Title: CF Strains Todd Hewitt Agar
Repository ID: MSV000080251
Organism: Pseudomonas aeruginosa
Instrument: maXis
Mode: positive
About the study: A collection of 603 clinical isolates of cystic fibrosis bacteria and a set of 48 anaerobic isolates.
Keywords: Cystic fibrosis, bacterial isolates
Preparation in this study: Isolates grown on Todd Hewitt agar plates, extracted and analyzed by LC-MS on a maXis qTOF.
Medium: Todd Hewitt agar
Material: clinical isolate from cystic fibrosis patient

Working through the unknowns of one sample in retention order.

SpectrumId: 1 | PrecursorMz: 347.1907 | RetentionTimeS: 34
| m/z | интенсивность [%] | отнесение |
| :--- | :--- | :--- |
| 120.0804 | 100 | C8H10N+ |
| 86.0959 | 33 | C5H12N+ |
| 152.0548 | 32 | C4H10NO5+ loss of C10H17N3O |
| 136.0717 | 32 | C3H10N3O3+ |
| 166.0861 | 24 | C9H12NO2+ loss of C5H15N3O4 |
| 123.0428 | 21 | C7H7O2+ |
| 106.0534 | 18 |  |
| 217.0777 | 17 |  |
| 216.0980 | 15 | C8H14N3O4+ loss of C6H13NO2 |
| 165.0550 | 15 | C9H9O3+ loss of C5H18N4O3 |
| 208.0990 | 14 |  |
| 135.0317 | 13 |  |
| 147.0469 | 12 |  |
| 182.0786 | 12 |  |
| 130.0513 | 12 |  |
| 199.0741 | 12 |  |
| 84.0805 | 12 | C5H10N+ |
| 121.0832 | 11 |  |
| 102.0553 | 11 | C4H8NO2+ |
| 171.0742 | 10 |  |
| 212.1025 | 10 | C9H14N3O3+ loss of C5H13NO3 |
| 149.0607 | 10 |  |
//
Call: Best ion formula, uncertain: C14H27N4O6+. The call may need more than this one scan. Confidence 0.59.

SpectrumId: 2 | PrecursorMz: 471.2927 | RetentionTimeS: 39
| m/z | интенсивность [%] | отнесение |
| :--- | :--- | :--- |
| 244.1270 | 100 |  |
| 147.0761 | 39 | C5H11N2O3+ |
| 245.1268 | 20 | C14H17N2O2+ |
| 156.0793 | 17 | C11H10N+ |
| 110.0674 | 17 |  |
| 129.1017 | 16 | C6H13N2O+ |
| 211.1433 | 15 | C11H19N2O2+ |
| 261.1439 | 14 | C11H21N2O5+ |
| 201.1224 | 14 | C9H17N2O3+ |
| 226.1194 | 13 |  |
| 84.0812 | 13 | C5H10N+ |
| 130.0530 | 12 |  |
| 227.0991 | 12 | C5H15N4O6+ |
| 262.1461 | 12 |  |
| 173.1287 | 11 | C8H17N2O2+ |
| 86.0952 | 11 | C5H12N+ |
| 226.1562 | 11 |  |
| 113.0569 | 10 |  |
| 130.1064 | 9 |  |
| 175.1235 | 9 | C11H15N2+ |
| 138.0563 | 9 |  |
| 246.7255 | 9 |  |
//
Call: Best ion formula, uncertain: C21H39N6O6+. This scan alone may not settle the call. Confidence 0.60.

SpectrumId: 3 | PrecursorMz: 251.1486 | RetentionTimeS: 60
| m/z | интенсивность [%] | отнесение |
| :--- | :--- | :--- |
| 195.1121 | 100 | C10H15N2O2+ loss of C2H4N2 |
| 125.0701 | 50 | C6H9N2O+ loss of C6H10N2O |
| 167.1167 | 40 | C9H15N2O+ loss of C3H4N2O |
| 98.0604 | 19 | C5H8NO+ loss of C7H11N3O |
| 110.0703 | 15 | C5H8N3+ loss of C7H11NO2 |
| 122.0961 | 14 | C8H12N+ loss of C4H7N3O2 |
| 154.0736 | 13 |  |
| 120.0793 | 11 | C8H10N+ loss of C4H9N3O2 |
| 194.1253 | 9 |  |
| 121.0831 | 8 |  |
| 103.0539 | 7 | C8H7+ loss of C4H12N4O2 |
| 97.0728 | 6 |  |
| 135.0917 | 6 | C8H11N2+ loss of C4H8N2O2 |
| 96.0765 | 6 |  |
| 93.0704 | 5 | C7H9+ loss of C5H10N4O2 |
| 82.0650 | 5 | C5H8N+ loss of C7H11N3O2 |
| 152.1048 | 5 |  |
| 99.0630 | 4 |  |
| 126.0812 | 4 |  |
| 127.0807 | 4 |  |
| 129.1071 | 4 |  |
| 137.0359 | 4 |  |
//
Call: Best ion formula, uncertain: C12H19N4O2+. Confidence 0.51.

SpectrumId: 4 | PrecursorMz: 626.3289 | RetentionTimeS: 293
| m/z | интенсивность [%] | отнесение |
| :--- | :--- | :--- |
| 211.1424 | 100 | C11H19N2O2+ |
| 273.1334 | 100 |  |
| 301.1285 | 65 |  |
| 183.1483 | 58 | C10H19N2O+ |
| 302.1288 | 39 | C19H16N3O+ |
| 274.1365 | 38 |  |
| 326.2059 | 28 |  |
| 206.0556 | 27 | C9H8N3O3+ |
| 116.0703 | 19 | C5H10NO2+ |
| 120.0785 | 18 |  |
| 229.1558 | 17 |  |
| 583.3100 | 16 |  |
| 399.1829 | 14 |  |
| 261.1212 | 14 |  |
| 184.1531 | 14 |  |
| 207.0833 | 13 |  |
| 217.1308 | 13 |  |
| 218.1142 | 13 |  |
| 386.0970 | 13 | C18H16N3O7+ |
| 398.1821 | 12 | C20H24N5O4+ |
| 205.0754 | 12 | C14H9N2+ |
| 584.3956 | 12 |  |
//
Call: Ion C31H44N7O7+, likely [M+H]+ of C31H43N7O7; structure open. This scan alone may not settle the call. Confidence 0.79.

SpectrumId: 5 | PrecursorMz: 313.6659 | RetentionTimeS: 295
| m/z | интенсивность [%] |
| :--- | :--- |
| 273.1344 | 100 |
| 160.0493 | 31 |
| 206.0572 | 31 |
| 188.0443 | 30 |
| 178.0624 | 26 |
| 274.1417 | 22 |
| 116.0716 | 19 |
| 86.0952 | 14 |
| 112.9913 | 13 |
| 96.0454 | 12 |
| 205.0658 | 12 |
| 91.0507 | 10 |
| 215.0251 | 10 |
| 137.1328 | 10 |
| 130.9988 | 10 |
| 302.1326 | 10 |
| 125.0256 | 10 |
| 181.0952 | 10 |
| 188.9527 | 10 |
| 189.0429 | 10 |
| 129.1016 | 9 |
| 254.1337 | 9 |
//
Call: Fragments with one fitting formula: 96.0454 C5H6NO+, 86.0952 C5H12N+. No formula scored well. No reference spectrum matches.

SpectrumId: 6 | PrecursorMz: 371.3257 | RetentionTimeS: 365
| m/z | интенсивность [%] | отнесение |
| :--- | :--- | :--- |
| 268.2623 | 100 | C17H34NO+ loss of C4H9NO2 |
| 123.1168 | 14 | C9H15+ |
| 175.0444 | 12 |  |
| 213.0008 | 12 |  |
| 216.1370 | 11 |  |
| 269.2701 | 11 |  |
| 144.9967 | 11 |  |
| 213.2127 | 11 |  |
| 228.9408 | 10 |  |
| 112.9997 | 10 |  |
| 227.0798 | 10 |  |
| 277.0029 | 10 |  |
| 219.2166 | 10 |  |
| 273.9444 | 9 |  |
| 369.1776 | 9 |  |
| 352.0589 | 9 |  |
| 131.0012 | 9 |  |
| 158.9696 | 9 |  |
| 324.3317 | 9 |  |
| 193.1953 | 8 | C14H25+ loss of C7H18N2O3 |
| 255.0820 | 8 |  |
| 313.2016 | 8 |  |
//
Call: Ion formula C21H43N2O3+; adduct and structure open. This scan alone may not settle the call. Confidence 0.97.

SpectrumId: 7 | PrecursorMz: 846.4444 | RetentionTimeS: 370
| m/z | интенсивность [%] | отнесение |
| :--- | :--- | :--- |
| 437.1920 | 100 |  |
| 415.2128 | 30 |  |
| 119.0860 | 20 | C9H11+ |
| 438.1931 | 15 |  |
| 135.0799 | 10 | C9H11O+ |
| 437.2430 | 9 | C31H33O2+ |
| 432.2562 | 8 | C21H38NO8+ |
| 281.1406 | 7 |  |
| 80.9472 | 6 |  |
| 417.2128 | 5 |  |
| 135.0990 | 5 |  |
| 433.2645 | 5 |  |
| 203.0867 | 5 |  |
| 617.3542 | 5 |  |
| 453.1552 | 5 |  |
| 318.8174 | 5 |  |
| 812.2465 | 4 |  |
| 418.1621 | 4 | C25H24NO5+ |
| 120.0895 | 4 |  |
| 722.1642 | 4 |  |
| 434.6843 | 4 |  |
| 517.2027 | 4 | C27H33O10+ |
//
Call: Best ion formula, uncertain: C48H64NO12+. This ion alone may not settle the call. Confidence 0.70.

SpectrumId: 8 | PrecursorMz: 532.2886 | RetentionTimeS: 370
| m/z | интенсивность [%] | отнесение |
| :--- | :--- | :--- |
| 437.1927 | 100 |  |
| 438.1973 | 49 |  |
| 119.0857 | 11 | C9H11+ |
| 118.0894 | 9 |  |
| 439.2032 | 9 |  |
| 280.1089 | 6 |  |
| 184.1309 | 6 | C8H19NNaO2+ |
| 440.1849 | 5 |  |
| 448.2461 | 5 |  |
| 323.7847 | 5 |  |
| 105.0676 | 5 |  |
| 230.0434 | 5 |  |
| 228.9111 | 5 |  |
| 306.0593 | 5 | C12H13NNaO7+ |
| 418.7558 | 5 |  |
| 455.1624 | 4 |  |
| 107.0833 | 4 |  |
| 118.9357 | 4 |  |
| 366.0680 | 4 |  |
| 114.0717 | 4 |  |
| 303.9831 | 4 |  |
| 307.1453 | 4 |  |
//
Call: Best ion formula, uncertain: C27H43NNaO8+. Confidence 0.59.

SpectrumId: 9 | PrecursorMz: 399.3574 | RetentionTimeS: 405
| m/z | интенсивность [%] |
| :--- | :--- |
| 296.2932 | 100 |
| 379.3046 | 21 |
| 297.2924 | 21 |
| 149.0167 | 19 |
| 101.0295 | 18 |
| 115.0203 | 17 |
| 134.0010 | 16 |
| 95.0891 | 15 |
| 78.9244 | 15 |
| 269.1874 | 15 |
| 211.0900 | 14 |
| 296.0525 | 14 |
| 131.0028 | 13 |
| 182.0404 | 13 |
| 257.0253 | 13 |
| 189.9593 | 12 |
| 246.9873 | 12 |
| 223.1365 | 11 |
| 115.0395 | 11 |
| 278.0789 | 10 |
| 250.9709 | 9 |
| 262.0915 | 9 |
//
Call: Best ion formula, uncertain: C23H47N2O3+. Much of the strong signal is not assigned to this ion.

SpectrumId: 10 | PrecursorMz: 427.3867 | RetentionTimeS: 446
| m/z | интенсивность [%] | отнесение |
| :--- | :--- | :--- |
| 324.3238 | 100 | C21H42NO+ loss of C4H9NO2 |
| 325.3259 | 18 |  |
| 326.3366 | 18 |  |
| 94.0645 | 11 | C6H8N+ |
| 119.0894 | 11 |  |
| 395.0935 | 11 |  |
| 95.0898 | 10 |  |
| 83.0857 | 9 | C6H11+ |
| 382.2820 | 9 |  |
| 300.0095 | 9 |  |
| 257.0540 | 8 |  |
| 192.9962 | 8 |  |
| 295.9089 | 8 |  |
| 271.7244 | 8 |  |
| 258.8611 | 8 |  |
| 215.1413 | 8 | C15H19O+ |
| 222.8872 | 8 |  |
| 102.0933 | 7 |  |
| 368.9443 | 7 |  |
| 209.1479 | 7 |  |
| 176.0662 | 7 |  |
| 206.0488 | 7 |  |
//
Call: Ion C25H51N2O3+, likely [M+H]+ of C25H50N2O3; structure open. This scan alone may not settle the call. Confidence 0.84.
Ranked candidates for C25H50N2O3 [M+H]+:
0.31 carboxymethyl-dimethyl-[3-(octadecanoylamino)propyl]azanium, CCCCCCCCCCCCCCCCCC(=O)NCCC[N+](C)(C)CC(=O)[O-]
0.05 CC(C)CCCCCCCCCCCCCCC(=O)NCCC[N+](C)(C)CC(=O)[O-]
0.64 other

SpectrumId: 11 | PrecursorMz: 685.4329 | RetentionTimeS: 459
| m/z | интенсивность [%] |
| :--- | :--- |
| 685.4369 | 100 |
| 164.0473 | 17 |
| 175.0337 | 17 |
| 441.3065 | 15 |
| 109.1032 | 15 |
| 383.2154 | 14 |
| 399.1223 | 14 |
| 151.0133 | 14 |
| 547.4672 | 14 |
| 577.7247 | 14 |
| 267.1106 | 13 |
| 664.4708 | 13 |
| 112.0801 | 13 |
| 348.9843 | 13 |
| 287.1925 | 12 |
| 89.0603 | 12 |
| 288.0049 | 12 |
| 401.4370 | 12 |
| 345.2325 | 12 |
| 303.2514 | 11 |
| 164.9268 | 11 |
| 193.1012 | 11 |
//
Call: Best ion formula, uncertain: C42H63NaO4P+. This ion alone may not settle the call.

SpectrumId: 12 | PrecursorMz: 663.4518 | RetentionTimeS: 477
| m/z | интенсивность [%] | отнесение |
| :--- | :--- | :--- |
| 495.2651 | 100 | C30H40O4P+ loss of C12H24 |
| 551.3259 | 71 | C34H48O4P+ loss of C8H16 |
| 439.1998 | 43 | C26H32O4P+ |
| 607.3961 | 43 |  |
| 496.2713 | 33 |  |
| 663.4448 | 24 | C42H64O4P+ precursor |
| 608.3940 | 23 |  |
| 552.3289 | 21 |  |
| 440.2064 | 17 |  |
| 497.2714 | 15 |  |
| 553.3157 | 14 |  |
| 609.1312 | 12 |  |
| 228.2282 | 10 |  |
| 439.2790 | 10 |  |
| 273.9867 | 10 |  |
| 327.0973 | 10 |  |
| 327.0721 | 10 |  |
| 609.3919 | 10 |  |
| 551.4259 | 9 | C40H55O+ loss of C2H9O3P |
| 429.3033 | 9 |  |
| 285.2182 | 9 | C20H29O+ |
| 325.1382 | 9 |  |
//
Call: Tentatively Tris(2,4-di-tert-butylphenyl)phosphate, CC(C)(C)c1ccc(OP(=O)(Oc2ccc(C(C)(C)C)cc2C(C)(C)C)Oc2ccc(C(C)(C)C)cc2C(C)(C)C)c(C(C)(C)C)c1 (C42H63O4P, [M+H]+). Likely class: Organic phosphoric acids and derivatives. Confidence 0.60.
Ranked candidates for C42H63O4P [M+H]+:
0.60 Tris(2,4-di-tert-butylphenyl)phosphate, CC(C)(C)c1ccc(OP(=O)(Oc2ccc(C(C)(C)C)cc2C(C)(C)C)Oc2ccc(C(C)(C)C)cc2C(C)(C)C)c(C(C)(C)C)c1
0.04 tris(2,6-ditert-butylphenyl) phosphate, CC(C)(C)c1cccc(C(C)(C)C)c1OP(=O)(Oc1c(C(C)(C)C)cccc1C(C)(C)C)Oc1c(C(C)(C)C)cccc1C(C)(C)C
0.36 other

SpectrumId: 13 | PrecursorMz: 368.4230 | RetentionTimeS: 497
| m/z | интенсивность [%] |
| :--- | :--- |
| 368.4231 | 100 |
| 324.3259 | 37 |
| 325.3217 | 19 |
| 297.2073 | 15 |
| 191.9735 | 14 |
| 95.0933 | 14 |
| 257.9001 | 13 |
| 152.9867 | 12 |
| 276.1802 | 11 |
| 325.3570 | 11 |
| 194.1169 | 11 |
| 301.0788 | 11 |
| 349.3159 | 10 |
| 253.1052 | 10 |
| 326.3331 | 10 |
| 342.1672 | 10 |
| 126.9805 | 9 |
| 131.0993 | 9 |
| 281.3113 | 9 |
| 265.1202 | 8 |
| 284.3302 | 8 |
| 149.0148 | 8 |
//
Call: Best ion formula, uncertain: C25H54N+. This scan alone may not settle the call. Much of the strong signal is not assigned to this ion.

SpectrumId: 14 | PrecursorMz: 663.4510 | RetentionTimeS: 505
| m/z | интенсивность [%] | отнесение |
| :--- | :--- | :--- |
| 495.2664 | 100 | C30H40O4P+ loss of C12H24 |
| 551.3261 | 91 | C34H48O4P+ loss of C8H16 |
| 552.3291 | 68 |  |
| 607.3923 | 38 | C38H56O4P+ loss of C4H8 |
| 496.2671 | 36 |  |
| 663.4456 | 25 | C42H64O4P+ precursor |
| 439.2000 | 20 | C26H32O4P+ |
| 608.3894 | 19 |  |
| 440.2133 | 13 |  |
| 384.1383 | 11 |  |
| 383.1436 | 10 |  |
| 353.2620 | 9 |  |
| 609.4045 | 7 | C38H58O4P+ loss of C4H6 |
| 497.2698 | 7 |  |
| 285.1849 | 7 |  |
| 148.0356 | 7 |  |
| 356.0873 | 6 |  |
| 395.3189 | 6 |  |
| 80.9506 | 6 |  |
| 523.4669 | 6 |  |
| 556.2263 | 6 |  |
| 550.5175 | 6 |  |
//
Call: Tentatively Tris(2,4-di-tert-butylphenyl)phosphate, CC(C)(C)c1ccc(OP(=O)(Oc2ccc(C(C)(C)C)cc2C(C)(C)C)Oc2ccc(C(C)(C)C)cc2C(C)(C)C)c(C(C)(C)C)c1 (C42H63O4P, [M+H]+). Likely class: Organic phosphoric acids and derivatives. Confidence 0.56.
Ranked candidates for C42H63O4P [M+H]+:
0.56 Tris(2,4-di-tert-butylphenyl)phosphate, CC(C)(C)c1ccc(OP(=O)(Oc2ccc(C(C)(C)C)cc2C(C)(C)C)Oc2ccc(C(C)(C)C)cc2C(C)(C)C)c(C(C)(C)C)c1
0.44 other

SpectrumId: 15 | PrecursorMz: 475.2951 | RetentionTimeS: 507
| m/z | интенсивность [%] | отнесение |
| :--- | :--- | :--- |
| 307.1087 | 100 | C16H20O4P+ loss of C12H24 |
| 251.0458 | 99 | C12H12O4P+ |
| 363.1701 | 69 | C20H28O4P+ loss of C8H16 |
| 308.1092 | 34 |  |
| 252.0493 | 23 |  |
| 364.1720 | 17 |  |
| 175.0125 | 10 |  |
| 419.2279 | 8 |  |
| 419.2544 | 7 |  |
| 365.1773 | 7 |  |
| 253.0509 | 7 |  |
| 326.1184 | 6 |  |
| 307.1761 | 6 |  |
| 91.0563 | 5 |  |
| 223.9212 | 5 |  |
| 197.8428 | 5 |  |
| 249.3142 | 5 |  |
| 364.1187 | 5 |  |
| 54.9612 | 5 |  |
| 221.0127 | 5 |  |
| 154.0011 | 4 |  |
| 148.1155 | 4 |  |
//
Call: Ion C28H44O4P+, likely [M+H]+ of C28H43O4P; structure open. Likely class: Organic phosphoric acids and derivatives. Confidence 0.86.
Ranked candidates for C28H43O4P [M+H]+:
0.30 bis(2,4-ditert-butylphenyl) hydrogen phosphate, CC(C)(C)c1ccc(OP(=O)(O)Oc2ccc(C(C)(C)C)cc2C(C)(C)C)c(C(C)(C)C)c1
0.07 bis(2,6-ditert-butylphenyl) hydrogen phosphate, CC(C)(C)c1cccc(C(C)(C)C)c1OP(=O)(O)Oc1c(C(C)(C)C)cccc1C(C)(C)C
0.04 CC(C)(C)CC(C)(C)c1ccc(OP(=O)(O)Oc2ccc(C(C)(C)CC(C)(C)C)cc2)cc1
0.03 bis(3,5-ditert-butylphenyl) hydrogen phosphate, CC(C)(C)c1cc(OP(=O)(O)Oc2cc(C(C)(C)C)cc(C(C)(C)C)c2)cc(C(C)(C)C)c1
0.56 other

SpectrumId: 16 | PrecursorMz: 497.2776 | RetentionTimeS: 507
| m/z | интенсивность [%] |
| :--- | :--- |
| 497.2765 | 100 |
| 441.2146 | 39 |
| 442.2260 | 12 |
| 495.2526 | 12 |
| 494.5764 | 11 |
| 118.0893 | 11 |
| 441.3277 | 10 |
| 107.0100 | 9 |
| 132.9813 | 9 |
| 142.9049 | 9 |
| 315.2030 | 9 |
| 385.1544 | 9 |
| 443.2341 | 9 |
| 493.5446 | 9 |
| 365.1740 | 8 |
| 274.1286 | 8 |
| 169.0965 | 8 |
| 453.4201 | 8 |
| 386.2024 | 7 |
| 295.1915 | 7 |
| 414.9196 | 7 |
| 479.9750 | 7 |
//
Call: Best ion formula, uncertain: C28H43NaO4P+. This ion alone may not settle the call.

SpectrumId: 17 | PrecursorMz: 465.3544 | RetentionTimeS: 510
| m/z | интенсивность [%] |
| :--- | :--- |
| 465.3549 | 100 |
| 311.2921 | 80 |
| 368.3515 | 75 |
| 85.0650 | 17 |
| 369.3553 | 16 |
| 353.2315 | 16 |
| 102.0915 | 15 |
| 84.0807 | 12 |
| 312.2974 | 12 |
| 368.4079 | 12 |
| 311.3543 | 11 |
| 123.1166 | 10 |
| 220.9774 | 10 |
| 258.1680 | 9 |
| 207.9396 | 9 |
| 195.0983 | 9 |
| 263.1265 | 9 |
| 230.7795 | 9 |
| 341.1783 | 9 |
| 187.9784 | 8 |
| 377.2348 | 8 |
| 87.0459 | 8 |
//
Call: Fragments with one fitting formula: 123.1166 C9H15+, 84.0807 C5H10N+. No formula scored well. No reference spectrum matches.

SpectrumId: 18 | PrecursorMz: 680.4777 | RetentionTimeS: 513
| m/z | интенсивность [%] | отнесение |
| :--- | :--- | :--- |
| 607.3875 | 100 | C38H56O4P+ loss of C4H11N |
| 551.3290 | 92 | C34H48O4P+ loss of C8H19N |
| 495.2664 | 89 | C30H40O4P+ loss of C12H27N |
| 677.4053 | 44 |  |
| 664.4554 | 38 |  |
| 608.3915 | 33 |  |
| 663.4518 | 27 | C42H64O4P+ loss of NH3 |
| 497.2760 | 26 | C30H42O4P+ loss of C12H25N |
| 496.2657 | 23 |  |
| 552.3329 | 22 |  |
| 439.2046 | 21 | C26H32O4P+ |
| 609.3904 | 15 |  |
| 665.4751 | 15 |  |
| 341.0094 | 14 |  |
| 377.3120 | 14 |  |
| 551.4316 | 13 |  |
| 630.9615 | 13 |  |
| 430.9451 | 13 |  |
| 678.4239 | 13 |  |
| 391.3098 | 12 |  |
| 402.2426 | 11 |  |
| 553.3221 | 11 |  |
//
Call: [M+NH4]+ of C42H63O4P, probably Tris(2,4-di-tert-butylphenyl)phosphate, CC(C)(C)c1ccc(OP(=O)(Oc2ccc(C(C)(C)C)cc2C(C)(C)C)Oc2ccc(C(C)(C)C)cc2C(C)(C)C)c(C(C)(C)C)c1. Likely class: Organic phosphoric acids and derivatives. Confidence 0.82.
Ranked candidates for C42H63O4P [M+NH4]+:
0.82 Tris(2,4-di-tert-butylphenyl)phosphate, CC(C)(C)c1ccc(OP(=O)(Oc2ccc(C(C)(C)C)cc2C(C)(C)C)Oc2ccc(C(C)(C)C)cc2C(C)(C)C)c(C(C)(C)C)c1
0.18 other

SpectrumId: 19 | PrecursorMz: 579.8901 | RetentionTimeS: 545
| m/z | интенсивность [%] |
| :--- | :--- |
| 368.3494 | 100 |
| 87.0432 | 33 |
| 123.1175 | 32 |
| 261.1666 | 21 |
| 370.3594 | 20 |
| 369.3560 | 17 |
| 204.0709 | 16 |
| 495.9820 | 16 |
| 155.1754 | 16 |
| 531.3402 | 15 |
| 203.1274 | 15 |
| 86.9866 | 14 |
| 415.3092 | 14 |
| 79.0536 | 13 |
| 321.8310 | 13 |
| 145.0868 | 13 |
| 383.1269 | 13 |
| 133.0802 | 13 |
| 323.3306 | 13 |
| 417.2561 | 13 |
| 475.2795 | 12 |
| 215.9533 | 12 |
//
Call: Fragments with one fitting formula: 123.1175 C9H15+, 87.0432 C4H7O2+. No formula scored well. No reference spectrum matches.

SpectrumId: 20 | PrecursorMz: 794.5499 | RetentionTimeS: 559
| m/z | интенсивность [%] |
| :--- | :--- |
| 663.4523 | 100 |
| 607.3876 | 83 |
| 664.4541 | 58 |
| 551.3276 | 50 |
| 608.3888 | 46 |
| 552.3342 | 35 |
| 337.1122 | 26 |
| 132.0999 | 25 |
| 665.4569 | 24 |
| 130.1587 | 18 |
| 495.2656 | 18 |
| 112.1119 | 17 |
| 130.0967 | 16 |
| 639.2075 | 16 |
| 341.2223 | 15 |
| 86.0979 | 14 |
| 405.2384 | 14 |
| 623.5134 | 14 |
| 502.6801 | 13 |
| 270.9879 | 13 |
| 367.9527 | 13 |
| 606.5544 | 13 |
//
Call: Fragments with one fitting formula: 130.1587 C8H20N+, 112.1119 C7H14N+. No formula scored well. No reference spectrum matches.

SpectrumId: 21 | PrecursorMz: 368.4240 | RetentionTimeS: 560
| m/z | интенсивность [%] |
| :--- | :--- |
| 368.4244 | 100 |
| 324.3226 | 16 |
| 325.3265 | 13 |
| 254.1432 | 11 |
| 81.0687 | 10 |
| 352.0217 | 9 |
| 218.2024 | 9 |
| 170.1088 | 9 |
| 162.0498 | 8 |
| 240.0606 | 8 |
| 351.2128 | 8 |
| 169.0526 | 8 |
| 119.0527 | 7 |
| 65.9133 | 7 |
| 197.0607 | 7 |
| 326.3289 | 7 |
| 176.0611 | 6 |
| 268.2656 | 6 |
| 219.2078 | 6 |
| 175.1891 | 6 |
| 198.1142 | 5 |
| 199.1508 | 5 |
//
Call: Best ion formula, uncertain: C25H54N+. This scan alone may not settle the call.

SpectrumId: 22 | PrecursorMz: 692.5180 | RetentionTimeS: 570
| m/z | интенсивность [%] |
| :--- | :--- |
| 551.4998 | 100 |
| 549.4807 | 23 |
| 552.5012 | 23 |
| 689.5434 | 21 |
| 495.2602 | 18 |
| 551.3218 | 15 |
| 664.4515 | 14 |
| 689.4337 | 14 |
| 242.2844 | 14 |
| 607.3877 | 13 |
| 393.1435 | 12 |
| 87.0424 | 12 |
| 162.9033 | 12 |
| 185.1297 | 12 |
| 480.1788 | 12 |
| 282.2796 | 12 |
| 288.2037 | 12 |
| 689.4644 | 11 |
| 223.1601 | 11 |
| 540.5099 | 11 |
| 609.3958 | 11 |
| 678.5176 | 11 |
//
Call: A weak lead: PE 32:0, C37H74NO8P, [M+H]+.
